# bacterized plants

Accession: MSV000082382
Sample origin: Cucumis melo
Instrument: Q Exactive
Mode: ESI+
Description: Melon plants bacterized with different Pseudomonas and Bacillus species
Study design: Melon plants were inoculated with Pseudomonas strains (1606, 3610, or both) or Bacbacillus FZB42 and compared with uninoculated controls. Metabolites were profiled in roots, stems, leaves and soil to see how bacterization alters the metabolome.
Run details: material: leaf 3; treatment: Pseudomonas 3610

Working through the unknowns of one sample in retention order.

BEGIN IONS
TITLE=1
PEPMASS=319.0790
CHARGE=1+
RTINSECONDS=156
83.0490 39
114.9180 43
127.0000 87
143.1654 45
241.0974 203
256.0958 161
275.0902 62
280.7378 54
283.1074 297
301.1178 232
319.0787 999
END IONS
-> Ion formula C14H16NaO7+; adduct and structure open. Another ion of the same compound would help confirm this.

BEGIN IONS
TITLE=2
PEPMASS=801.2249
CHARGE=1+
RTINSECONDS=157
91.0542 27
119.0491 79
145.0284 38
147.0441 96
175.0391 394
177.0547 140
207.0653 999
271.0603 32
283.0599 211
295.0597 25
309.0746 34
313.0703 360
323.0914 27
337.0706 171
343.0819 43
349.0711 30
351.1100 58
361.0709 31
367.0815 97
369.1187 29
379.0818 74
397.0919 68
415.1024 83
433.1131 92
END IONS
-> Tentatively 6'''-O-Sinapoylsaponarin, COc1cc(C=CC(=O)OCC2OC(Oc3cc4oc(-c5ccc(O)cc5)cc(=O)c4c(O)c3C3OC(CO)C(O)C(O)C3O)C(O)C(O)C2O)cc(OC)c1O or a related isomer (C38H40O19, [M+H]+). Class: Flavonoids. Estimated probability 0.52.
Possible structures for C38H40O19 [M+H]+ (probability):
  6'''-O-Sinapoylsaponarin, COc1cc(C=CC(=O)OCC2OC(Oc3cc4oc(-c5ccc(O)cc5)cc(=O)c4c(O)c3C3OC(CO)C(O)C(O)C3O)C(O)C(O)C2O)cc(OC)c1O (15%)
  2''-O-(6-sinapoylglucosyl)isovitexin, COc1cc(C=CC(=O)OCC2OC(OC3C(c4c(O)cc5oc(-c6ccc(O)cc6)cc(=O)c5c4O)OC(CO)C(O)C3O)C(O)C(O)C2O)cc(OC)c1O (9%)
  not listed (76%)
Peak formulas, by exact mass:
  433.1131: C21H21O10+
  415.1024: C21H19O9+
  397.0919: C21H17O8+
  379.0818: C21H15O7+
  367.0815: C20H15O7+
  343.0819: C18H15O7+
  337.0706: C19H13O6+
  313.0703: C17H13O6+
  283.0599: C16H11O5+
  207.0653: C11H11O4+
  177.0547: C10H9O3+
  175.0391: C10H7O3+
  147.0441: C9H7O2+
  119.0491: C8H7O+

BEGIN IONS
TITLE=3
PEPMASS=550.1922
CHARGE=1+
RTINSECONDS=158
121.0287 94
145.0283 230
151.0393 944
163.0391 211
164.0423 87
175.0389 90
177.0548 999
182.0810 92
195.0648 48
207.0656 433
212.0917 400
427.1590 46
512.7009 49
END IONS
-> Ion formula probably C26H32NO12+. This scan alone may not settle the call. Estimated probability 0.80.
Peak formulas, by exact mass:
  427.1590: C20H27O10+
  212.0917: C10H14NO4+
  207.0656: C11H11O4+
  195.0648: C10H11O4+
  182.0810: C9H12NO3+
  177.0548: C10H9O3+
  175.0389: C10H7O3+
  163.0391: C9H7O3+
  151.0393: C8H7O3+
  145.0283: C9H5O2+
  121.0287: C7H5O2+

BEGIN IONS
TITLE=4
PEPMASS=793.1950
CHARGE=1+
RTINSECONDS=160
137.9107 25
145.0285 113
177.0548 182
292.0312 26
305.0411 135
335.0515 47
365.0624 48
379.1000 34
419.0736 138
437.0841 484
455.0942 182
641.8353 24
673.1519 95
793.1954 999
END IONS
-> Tentatively 6'''-Feruloylsaponarin, COc1cc(C=CC(=O)OCC2OC(Oc3cc4oc(-c5ccc(O)cc5)cc(=O)c4c(O)c3C3OC(CO)C(O)C(O)C3O)C(O)C(O)C2O)ccc1O or a related isomer (C37H38O18, [M+Na]+). Class: Flavonoids. Estimated probability 0.53.
Possible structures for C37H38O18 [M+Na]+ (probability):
  2''-O-(6-feruloylglucosyl)isovitexin, COc1cc(C=CC(=O)OCC2OC(OC3C(c4c(O)cc5oc(-c6ccc(O)cc6)cc(=O)c5c4O)OC(CO)C(O)C3O)C(O)C(O)C2O)ccc1O (27%)
  6'''-Feruloylsaponarin, COc1cc(C=CC(=O)OCC2OC(Oc3cc4oc(-c5ccc(O)cc5)cc(=O)c4c(O)c3C3OC(CO)C(O)C(O)C3O)C(O)C(O)C2O)ccc1O (12%)
  not listed (61%)
Peak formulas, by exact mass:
  793.1954: precursor
  673.1519: C33H30NaO14+
  455.0942: C21H20NaO10+
  437.0841: C21H18NaO9+
  419.0736: C21H16NaO8+
  379.1000: C16H20NaO9+
  365.0624: C18H14NaO7+
  335.0515: C17H12NaO6+
  305.0411: C16H10NaO5+
  177.0548: C10H9O3+
  145.0285: C9H5O2+

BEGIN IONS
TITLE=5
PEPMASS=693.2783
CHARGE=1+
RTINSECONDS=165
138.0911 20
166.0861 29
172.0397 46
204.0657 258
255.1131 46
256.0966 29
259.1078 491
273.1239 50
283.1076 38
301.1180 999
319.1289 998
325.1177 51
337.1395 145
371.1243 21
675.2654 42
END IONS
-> Ion C35H41N4O11+, likely [M+H]+ of C35H40N4O11; structure open. Estimated probability 0.71.
Peak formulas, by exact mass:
  675.2654: C35H39N4O10+
  337.1395: C16H21N2O6+
  325.1177: C18H17N2O4+
  319.1289: C16H19N2O5+
  301.1180: C16H17N2O4+
  273.1239: C15H17N2O3+
  259.1078: C14H15N2O3+
  255.1131: C15H15N2O2+
  204.0657: C11H10NO3+
  172.0397: C10H6NO2+

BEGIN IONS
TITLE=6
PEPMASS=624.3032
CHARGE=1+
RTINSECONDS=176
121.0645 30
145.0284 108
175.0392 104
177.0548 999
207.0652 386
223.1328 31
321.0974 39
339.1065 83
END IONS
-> Ranked ion formulas (unconfirmed): C31H46NO12+ 0.49. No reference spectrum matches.

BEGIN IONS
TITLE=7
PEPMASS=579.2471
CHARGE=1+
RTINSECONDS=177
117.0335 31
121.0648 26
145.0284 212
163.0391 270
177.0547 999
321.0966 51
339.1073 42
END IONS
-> Ion formula probably C29H39O12+. Estimated probability 0.50.
Peak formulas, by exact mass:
  339.1073: C16H19O8+
  321.0966: C16H17O7+
  177.0547: C10H9O3+
  163.0391: C9H7O3+
  145.0284: C9H5O2+

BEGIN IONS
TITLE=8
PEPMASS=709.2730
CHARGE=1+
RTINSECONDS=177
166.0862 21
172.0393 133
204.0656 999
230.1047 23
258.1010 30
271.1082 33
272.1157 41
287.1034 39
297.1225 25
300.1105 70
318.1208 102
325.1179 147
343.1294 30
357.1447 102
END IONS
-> Ion formula probably C35H41N4O12+. Estimated probability 0.58.
Possible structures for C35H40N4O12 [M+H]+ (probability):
  COC(=O)C1C(=O)c2c([nH]c(Cc3[nH]c(C=O)c(C)c3CCO)c2C)C1c1[nH]c(CC2NC(=O)C(C(O)CO)=C2C(=O)O)c(C)c1CCC(=O)O (in silico) (12%)
  not listed (88%)
Peak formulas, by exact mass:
  357.1447: C19H21N2O5+
  325.1179: C18H17N2O4+
  318.1208: C16H18N2O5+•
  204.0656: C11H10NO3+
  172.0393: C10H6NO2+

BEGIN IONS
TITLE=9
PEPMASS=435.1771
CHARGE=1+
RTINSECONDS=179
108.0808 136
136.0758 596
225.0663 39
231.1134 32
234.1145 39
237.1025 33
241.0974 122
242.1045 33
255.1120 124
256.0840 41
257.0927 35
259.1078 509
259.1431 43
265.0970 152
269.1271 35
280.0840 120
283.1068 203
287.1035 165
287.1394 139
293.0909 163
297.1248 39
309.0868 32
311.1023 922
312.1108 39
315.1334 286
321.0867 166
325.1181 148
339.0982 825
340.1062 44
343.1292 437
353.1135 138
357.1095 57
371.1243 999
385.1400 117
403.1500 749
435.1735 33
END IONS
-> Ion C21H27N2O8+, likely [M+H]+ of C21H26N2O8; structure open. Estimated probability 0.81.
Peak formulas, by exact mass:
  435.1735: precursor
  403.1500: C20H23N2O7+
  385.1400: C20H21N2O6+
  371.1243: C19H19N2O6+
  357.1095: C18H17N2O6+
  353.1135: C19H17N2O5+
  343.1292: C18H19N2O5+
  339.0982: C18H15N2O5+
  325.1181: C18H17N2O4+
  321.0867: C18H13N2O4+
  315.1334: C17H19N2O4+
  287.1394: C16H19N2O3+
  287.1035: C15H15N2O4+
  283.1068: C16H15N2O3+
  259.1078: C14H15N2O3+
  255.1120: C15H15N2O2+
  241.0974: C14H13N2O2+
  136.0758: C8H10NO+
  108.0808: C7H10N+

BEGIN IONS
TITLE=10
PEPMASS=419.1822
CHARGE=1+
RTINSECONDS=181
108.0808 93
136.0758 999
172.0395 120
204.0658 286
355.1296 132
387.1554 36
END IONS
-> Ranked ion formulas (unconfirmed): C21H27N2O7+ 0.54. If right, neutral C21H26N2O7, [M+H]+. If C21H27N2O7+: fragment formulas: 355.1296 C19H19N2O5+, 204.0658 C11H10NO3+, 172.0395 C10H6NO2+, 136.0758 C8H10NO+, 108.0808 C7H10N+. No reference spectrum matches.

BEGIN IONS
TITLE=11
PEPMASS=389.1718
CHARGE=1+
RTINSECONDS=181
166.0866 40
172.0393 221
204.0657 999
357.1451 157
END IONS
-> Ion C20H25N2O6+, likely [M+H]+ of C20H24N2O6; structure open. Estimated probability 0.74.
Peak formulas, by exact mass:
  357.1451: C19H21N2O5+
  204.0657: C11H10NO3+
  172.0393: C10H6NO2+
  166.0866: C9H12NO2+

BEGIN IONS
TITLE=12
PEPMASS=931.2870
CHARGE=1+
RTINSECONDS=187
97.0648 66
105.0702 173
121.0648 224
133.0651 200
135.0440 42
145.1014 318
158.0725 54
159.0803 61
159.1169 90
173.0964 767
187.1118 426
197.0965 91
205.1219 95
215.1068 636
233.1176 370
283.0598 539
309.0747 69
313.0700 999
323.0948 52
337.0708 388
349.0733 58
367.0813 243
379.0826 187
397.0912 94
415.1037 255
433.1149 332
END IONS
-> Ion formula probably C42H52NaO22+. Another ion of the same compound would help confirm this. Estimated probability 0.52.
Peak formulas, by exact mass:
  415.1037: C21H19O9+
  397.0912: C21H17O8+
  379.0826: C21H15O7+
  367.0813: C20H15O7+
  349.0733: C11H18NaO11+
  337.0708: C19H13O6+
  323.0948: C10H20NaO10+
  313.0700: C17H13O6+
  283.0598: C16H11O5+
  233.1176: C14H17O3+
  215.1068: C14H15O2+
  205.1219: C13H17O2+
  197.0965: C14H13O+
  187.1118: C13H15O+
  173.0964: C12H13O+
  159.1169: C12H15+
  159.0803: C11H11O+
  145.1014: C11H13+
  135.0440: C8H7O2+
  133.0651: C9H9O+
  121.0648: C8H9O+
  105.0702: C8H9+
  97.0648: C6H9O+

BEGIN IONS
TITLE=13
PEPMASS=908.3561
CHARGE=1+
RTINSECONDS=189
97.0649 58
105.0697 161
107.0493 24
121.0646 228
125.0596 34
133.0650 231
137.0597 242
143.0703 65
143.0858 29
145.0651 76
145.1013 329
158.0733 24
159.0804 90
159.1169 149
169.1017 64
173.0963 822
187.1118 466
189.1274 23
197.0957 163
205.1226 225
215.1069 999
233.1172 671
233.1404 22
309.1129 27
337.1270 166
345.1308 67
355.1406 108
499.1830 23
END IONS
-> Small ions: 169.1017 C13H13+, 159.1169 C12H15+, 145.1013 C11H13+, 143.0703 C7H11O3+, 121.0646 C8H9O+, 105.0697 C8H9+, 97.0649 C6H9O+. Formula: undetermined. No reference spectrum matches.

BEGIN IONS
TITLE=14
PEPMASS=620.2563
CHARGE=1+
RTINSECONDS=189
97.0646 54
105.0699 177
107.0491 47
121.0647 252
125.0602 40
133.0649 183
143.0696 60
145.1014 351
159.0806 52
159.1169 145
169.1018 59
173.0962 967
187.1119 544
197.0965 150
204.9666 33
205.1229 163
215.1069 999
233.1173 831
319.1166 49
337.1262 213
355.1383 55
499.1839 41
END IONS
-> Ion C27H42NO15+, likely [M+NH4]+ of C27H38O15; structure open. Estimated probability 0.73.
Peak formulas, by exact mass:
  355.1383: C17H23O8+
  319.1166: C17H19O6+
  233.1173: C14H17O3+
  215.1069: C14H15O2+
  205.1229: C13H17O2+
  197.0965: C14H13O+
  187.1119: C13H15O+
  173.0962: C12H13O+
  169.1018: C13H13+
  159.1169: C12H15+
  159.0806: C11H11O+
  145.1014: C11H13+
  143.0696: C7H11O3+
  133.0649: C9H9O+
  125.0602: C7H9O2+
  121.0647: C8H9O+
  107.0491: C7H7O+
  105.0699: C8H9+
  97.0646: C6H9O+

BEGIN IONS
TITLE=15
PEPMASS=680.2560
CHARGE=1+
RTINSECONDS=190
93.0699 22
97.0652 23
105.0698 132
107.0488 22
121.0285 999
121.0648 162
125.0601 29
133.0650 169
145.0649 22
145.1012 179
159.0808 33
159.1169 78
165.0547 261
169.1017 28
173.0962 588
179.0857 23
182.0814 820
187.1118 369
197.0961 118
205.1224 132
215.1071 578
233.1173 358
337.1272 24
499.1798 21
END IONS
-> Ranked ion formulas (unconfirmed): C32H42NO15+ 0.77. If right, neutral C32H38O15, [M+NH4]+. If C32H42NO15+: fragment formulas: 233.1173 C14H17O3+, 215.1071 C14H15O2+, 205.1224 C13H17O2+, 197.0961 C14H13O+, 187.1118 C13H15O+, 182.0814 C9H12NO3+, 173.0962 C12H13O+, 165.0547 C9H9O3+, 159.1169 C12H15+, 145.1012 C11H13+, 133.0650 C9H9O+, 121.0648 C8H9O+, 121.0285 C7H5O2+, 105.0698 C8H9+. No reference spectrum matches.

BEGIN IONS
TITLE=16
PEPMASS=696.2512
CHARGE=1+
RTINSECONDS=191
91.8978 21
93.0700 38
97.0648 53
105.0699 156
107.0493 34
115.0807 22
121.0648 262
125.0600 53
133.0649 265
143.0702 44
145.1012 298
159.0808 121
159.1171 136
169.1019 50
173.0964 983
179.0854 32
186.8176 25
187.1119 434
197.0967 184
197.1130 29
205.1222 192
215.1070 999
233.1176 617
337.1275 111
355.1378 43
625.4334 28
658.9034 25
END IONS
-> Ranked ion formulas (unconfirmed): C32H42NO16+ 0.83. If right, neutral C32H38O16, [M+NH4]+. If C32H42NO16+: fragments: 355.1378 C17H23O8+, 337.1275 C17H21O7+, 233.1176 C14H17O3+, 215.1070 C14H15O2+, 205.1222 C13H17O2+, 197.0967 C14H13O+, 187.1119 C13H15O+, 173.0964 C12H13O+, 169.1019 C13H13+, 159.1171 C12H15+, 159.0808 C11H11O+, 145.1012 C11H13+, 143.0702 C7H11O3+, 133.0649 C9H9O+, 125.0600 C7H9O2+, 121.0648 C8H9O+, 105.0699 C8H9+, 97.0648 C6H9O+. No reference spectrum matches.
